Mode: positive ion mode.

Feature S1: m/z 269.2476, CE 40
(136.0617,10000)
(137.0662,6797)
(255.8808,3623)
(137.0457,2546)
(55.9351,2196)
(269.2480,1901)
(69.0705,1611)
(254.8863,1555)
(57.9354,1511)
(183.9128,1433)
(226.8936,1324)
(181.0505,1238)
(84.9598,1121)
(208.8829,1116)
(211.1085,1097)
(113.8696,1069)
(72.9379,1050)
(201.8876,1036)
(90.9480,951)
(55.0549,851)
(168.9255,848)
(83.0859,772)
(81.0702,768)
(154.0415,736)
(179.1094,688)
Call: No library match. No confident formula. By mass alone: 83.0859 C6H11+, 81.0702 C6H9+, 69.0705 C5H9+, 55.0549 C4H7+. The spectrum may be mixed. tR 228 s.

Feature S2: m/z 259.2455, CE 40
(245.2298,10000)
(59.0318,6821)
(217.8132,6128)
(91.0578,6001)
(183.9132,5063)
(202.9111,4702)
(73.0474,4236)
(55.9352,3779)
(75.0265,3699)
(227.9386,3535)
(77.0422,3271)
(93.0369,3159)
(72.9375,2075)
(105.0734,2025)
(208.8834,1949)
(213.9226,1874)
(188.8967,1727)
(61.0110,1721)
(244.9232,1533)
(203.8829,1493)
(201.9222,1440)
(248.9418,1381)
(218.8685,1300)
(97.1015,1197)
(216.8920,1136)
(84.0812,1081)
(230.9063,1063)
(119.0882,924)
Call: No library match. No confident formula. tR 228 s.

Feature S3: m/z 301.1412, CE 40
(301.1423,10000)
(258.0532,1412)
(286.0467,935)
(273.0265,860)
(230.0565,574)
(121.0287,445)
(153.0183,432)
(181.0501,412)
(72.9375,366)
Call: Ion formula C16H22NaO4+; adduct and structure open. Another ion of the same compound would help confirm this. tR 228 s.

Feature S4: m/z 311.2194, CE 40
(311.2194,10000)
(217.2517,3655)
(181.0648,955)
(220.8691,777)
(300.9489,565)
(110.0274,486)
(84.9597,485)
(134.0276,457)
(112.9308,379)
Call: Ion formula probably C16H32NaO4+. Another ion of the same compound would help confirm this. tR 228 s.

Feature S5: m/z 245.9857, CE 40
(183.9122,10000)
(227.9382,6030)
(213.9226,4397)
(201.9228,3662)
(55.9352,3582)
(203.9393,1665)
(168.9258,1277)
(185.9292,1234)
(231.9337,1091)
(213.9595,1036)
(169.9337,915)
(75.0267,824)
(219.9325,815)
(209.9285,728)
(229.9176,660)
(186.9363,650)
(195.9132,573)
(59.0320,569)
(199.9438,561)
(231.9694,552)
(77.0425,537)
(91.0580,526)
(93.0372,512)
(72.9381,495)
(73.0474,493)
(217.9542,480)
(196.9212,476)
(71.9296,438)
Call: Reads as inorganic or metal-containing ion. The spectrum may be mixed. tR 228 s.

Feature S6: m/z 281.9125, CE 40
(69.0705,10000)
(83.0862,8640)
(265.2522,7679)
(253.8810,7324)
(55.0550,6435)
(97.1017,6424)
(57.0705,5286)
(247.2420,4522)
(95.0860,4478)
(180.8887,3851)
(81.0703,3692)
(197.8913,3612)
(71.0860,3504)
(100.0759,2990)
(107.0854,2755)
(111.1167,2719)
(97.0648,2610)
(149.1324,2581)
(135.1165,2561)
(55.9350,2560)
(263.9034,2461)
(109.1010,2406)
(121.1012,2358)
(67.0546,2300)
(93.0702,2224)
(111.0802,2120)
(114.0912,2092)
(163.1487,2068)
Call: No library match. No confident formula. Losses from the precursor: C2H4 to 253.8810. By mass alone: 81.0703 C6H9+, 71.0860 C5H11+, 69.0705 C5H9+, 67.0546 C5H7+, 57.0705 C4H9+, 55.0550 C4H7+. The spectrum may be mixed. tR 228 s.

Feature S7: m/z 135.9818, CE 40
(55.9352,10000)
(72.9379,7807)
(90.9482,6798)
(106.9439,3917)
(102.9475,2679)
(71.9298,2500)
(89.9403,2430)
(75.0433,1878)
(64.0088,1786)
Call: Reads as inorganic or metal-containing ion. The spectrum may be mixed. tR 229 s.

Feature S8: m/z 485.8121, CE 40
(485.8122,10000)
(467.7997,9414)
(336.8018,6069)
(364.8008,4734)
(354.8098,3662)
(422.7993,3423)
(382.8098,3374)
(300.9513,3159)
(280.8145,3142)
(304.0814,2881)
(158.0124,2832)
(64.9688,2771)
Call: Reads as inorganic or metal-containing ion. tR 229 s.

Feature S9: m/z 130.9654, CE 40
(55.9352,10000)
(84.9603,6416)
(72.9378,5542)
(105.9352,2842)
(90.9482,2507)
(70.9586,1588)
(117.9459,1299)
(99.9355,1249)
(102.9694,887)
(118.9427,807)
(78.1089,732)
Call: Reads as inorganic or metal-containing ion. The spectrum may be mixed. tR 229 s.

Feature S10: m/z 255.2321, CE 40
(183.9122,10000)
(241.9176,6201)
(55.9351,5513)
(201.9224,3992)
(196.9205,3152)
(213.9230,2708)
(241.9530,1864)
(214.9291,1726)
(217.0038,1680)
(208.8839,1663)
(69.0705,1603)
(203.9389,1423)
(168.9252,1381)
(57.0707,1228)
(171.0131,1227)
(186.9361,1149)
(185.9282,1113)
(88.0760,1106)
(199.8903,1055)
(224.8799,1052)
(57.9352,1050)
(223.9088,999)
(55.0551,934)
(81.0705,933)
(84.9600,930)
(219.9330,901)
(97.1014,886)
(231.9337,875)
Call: Ion formula probably C16H31O2+. The call may need more than this one scan. Some main peaks are unassigned, so the spectrum may be mixed. The spectrum may be mixed. tR 229 s.

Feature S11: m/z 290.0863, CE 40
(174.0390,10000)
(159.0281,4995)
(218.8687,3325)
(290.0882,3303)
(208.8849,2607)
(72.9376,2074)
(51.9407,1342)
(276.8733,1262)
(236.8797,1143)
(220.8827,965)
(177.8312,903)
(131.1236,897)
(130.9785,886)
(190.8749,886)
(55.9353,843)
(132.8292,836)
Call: C10H13N5NaO4+; most likely C10H13N5O4 as [M+Na]+. No structure assigned. tR 229 s.
Peak assignments: m/z 290.0882 C10H13N5NaO4+ (precursor) | m/z 174.0390 C5H5N5NaO+ | m/z 159.0281 C5H4N4NaO+
Structure candidates for C10H13N5O4 [M+Na]+, most likely first: Nn1cnc2c(ncn2C2CC(O)C(CO)O2)c1=O, p=24% | 2'-Deoxyguanosine, N=c1nc(O)c2ncn(C3CC(O)C(CO)O3)c2[nH]1, p=3% | not listed, p=73%

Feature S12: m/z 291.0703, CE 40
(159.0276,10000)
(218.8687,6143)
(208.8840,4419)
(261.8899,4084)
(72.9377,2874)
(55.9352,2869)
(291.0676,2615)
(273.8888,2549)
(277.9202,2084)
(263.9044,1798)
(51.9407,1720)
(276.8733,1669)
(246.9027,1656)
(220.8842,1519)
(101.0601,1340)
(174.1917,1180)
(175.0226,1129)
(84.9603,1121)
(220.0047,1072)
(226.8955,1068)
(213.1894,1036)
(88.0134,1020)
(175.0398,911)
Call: [M+Na]+ of C10H12N4O5, probably Inosine, O=c1nc[nH]c2c1ncn2C1OC(CO)C(O)C1O. Some main peaks are unassigned, so the spectrum may be mixed. The spectrum may be mixed. tR 229 s.

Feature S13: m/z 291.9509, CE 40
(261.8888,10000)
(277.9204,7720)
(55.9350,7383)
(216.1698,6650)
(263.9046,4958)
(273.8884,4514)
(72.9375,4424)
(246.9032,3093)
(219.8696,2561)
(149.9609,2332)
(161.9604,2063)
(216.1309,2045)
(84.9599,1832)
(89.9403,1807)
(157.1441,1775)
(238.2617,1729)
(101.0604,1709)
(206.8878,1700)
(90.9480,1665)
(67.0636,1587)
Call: Reads as inorganic or metal-containing ion. The spectrum may be mixed. tR 229 s.

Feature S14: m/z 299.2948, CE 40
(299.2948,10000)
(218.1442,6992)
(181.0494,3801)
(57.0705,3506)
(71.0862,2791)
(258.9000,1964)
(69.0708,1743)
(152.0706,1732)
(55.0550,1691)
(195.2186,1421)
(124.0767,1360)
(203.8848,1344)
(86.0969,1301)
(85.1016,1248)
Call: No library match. No confident formula. By mass alone: 86.0969 C5H12N+, 85.1016 C6H13+, 71.0862 C5H11+, 69.0708 C5H9+, 57.0705 C4H9+, 55.0550 C4H7+. tR 230 s.

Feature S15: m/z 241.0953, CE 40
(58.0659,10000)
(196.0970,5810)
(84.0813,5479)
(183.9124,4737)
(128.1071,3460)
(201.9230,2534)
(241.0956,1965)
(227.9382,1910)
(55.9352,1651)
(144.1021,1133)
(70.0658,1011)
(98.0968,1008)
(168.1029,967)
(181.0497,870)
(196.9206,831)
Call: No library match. No confident formula. By mass alone: 168.1029 C9H14NO2+, 98.0968 C6H12N+, 84.0813 C5H10N+, 70.0658 C4H8N+, 58.0659 C3H8N+. The spectrum may be mixed. tR 230 s.

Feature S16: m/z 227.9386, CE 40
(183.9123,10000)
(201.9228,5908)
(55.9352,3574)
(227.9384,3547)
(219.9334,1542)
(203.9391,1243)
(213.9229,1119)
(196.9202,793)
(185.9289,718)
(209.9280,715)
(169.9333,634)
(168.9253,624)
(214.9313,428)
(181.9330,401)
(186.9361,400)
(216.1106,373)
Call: Reads as inorganic or metal-containing ion. tR 230 s.

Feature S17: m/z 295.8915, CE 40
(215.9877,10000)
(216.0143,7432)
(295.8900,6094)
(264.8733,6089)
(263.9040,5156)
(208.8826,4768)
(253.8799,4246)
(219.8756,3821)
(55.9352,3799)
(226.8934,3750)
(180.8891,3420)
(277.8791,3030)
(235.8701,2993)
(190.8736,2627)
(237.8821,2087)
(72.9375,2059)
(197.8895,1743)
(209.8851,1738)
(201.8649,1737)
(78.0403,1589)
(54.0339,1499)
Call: Reads as inorganic or metal-containing ion. The spectrum may be mixed. tR 230 s.

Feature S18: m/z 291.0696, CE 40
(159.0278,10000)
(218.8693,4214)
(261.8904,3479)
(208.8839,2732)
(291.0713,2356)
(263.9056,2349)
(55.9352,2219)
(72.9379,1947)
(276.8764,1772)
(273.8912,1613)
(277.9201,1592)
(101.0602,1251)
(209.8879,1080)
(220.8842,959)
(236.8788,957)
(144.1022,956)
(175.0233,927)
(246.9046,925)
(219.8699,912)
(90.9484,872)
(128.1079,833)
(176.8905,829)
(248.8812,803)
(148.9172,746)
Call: [M+Na]+ of C10H12N4O5, probably Inosine, O=c1nc[nH]c2c1ncn2C1OC(CO)C(O)C1O. Some main peaks are unassigned, so the spectrum may be mixed. The spectrum may be mixed. tR 230 s.

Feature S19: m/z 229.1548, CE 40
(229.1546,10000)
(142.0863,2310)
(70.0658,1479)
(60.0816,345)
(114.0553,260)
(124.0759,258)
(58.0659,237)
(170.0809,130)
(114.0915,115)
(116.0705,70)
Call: [M]+ of C11H21N2O3, probably Tmap, CC(C(=O)N1CCCC1C(=O)[O-])[N+](C)(C)C. Likely class: Carboxylic acids and derivatives. tR 231 s.
Peak assignments: m/z 229.1546 C11H21N2O3+ (precursor) | m/z 170.0809 C8H12NO3+ (C3H9N lost) | m/z 142.0863 C7H12NO2+ (C4H9NO lost) | m/z 124.0759 C7H10NO+ | m/z 114.0915 C6H12NO+ | m/z 114.0553 C5H8NO2+ | m/z 70.0658 C4H8N+ pyrrolinium (proline/pyrrolidine immonium) | m/z 60.0816 C3H10N+ protonated trimethylamine | m/z 58.0659 C3H8N+
Structure candidates for C11H20N2O3 [M]+, most likely first: Tmap, CC(C(=O)N1CCCC1C(=O)[O-])[N+](C)(C)C, p=71% | not listed, p=29%

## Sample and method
Organism: Triticum aestivum
MS platform: Thermo Q Exactive HF-X Orbitrap
This injection: method: positive polarity, C18; extract: 80% methanol; strain: Zhengmai 7698; material: grain; cultivar: ZM7698; chromatography: Reversed phase; Thermo Hypersil GOLD C18 (100 x 2.1mm, 1.9um)
Study: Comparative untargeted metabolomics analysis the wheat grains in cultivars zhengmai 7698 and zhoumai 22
